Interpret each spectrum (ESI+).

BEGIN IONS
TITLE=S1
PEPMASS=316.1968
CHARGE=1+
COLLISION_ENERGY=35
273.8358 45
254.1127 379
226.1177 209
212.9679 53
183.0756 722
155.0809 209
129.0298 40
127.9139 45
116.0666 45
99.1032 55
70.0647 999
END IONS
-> Formula: undetermined. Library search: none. RT 4.8 min.

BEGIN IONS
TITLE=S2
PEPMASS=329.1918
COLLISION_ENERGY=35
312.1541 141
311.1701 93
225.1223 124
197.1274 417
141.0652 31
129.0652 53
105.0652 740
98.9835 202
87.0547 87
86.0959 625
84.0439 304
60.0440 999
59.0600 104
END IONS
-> Formula: undetermined. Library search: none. The spectrum may be mixed. RT 4.8 min.

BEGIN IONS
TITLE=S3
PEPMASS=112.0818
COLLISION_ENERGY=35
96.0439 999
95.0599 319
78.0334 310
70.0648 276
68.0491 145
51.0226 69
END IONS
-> Formula: undetermined. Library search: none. The spectrum may be mixed. RT 4.8 min.

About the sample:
Organism or sample type: Homo sapiens
Instrument: Obitrap ID-X Tribrid
Sample metadata: method: HILIC, positive ESI, metabolomics; decomposition stage: Fresh; time: 2-10 days (fresh, pre-placement); material: tibial bone; clinical group: deceased body donor
Data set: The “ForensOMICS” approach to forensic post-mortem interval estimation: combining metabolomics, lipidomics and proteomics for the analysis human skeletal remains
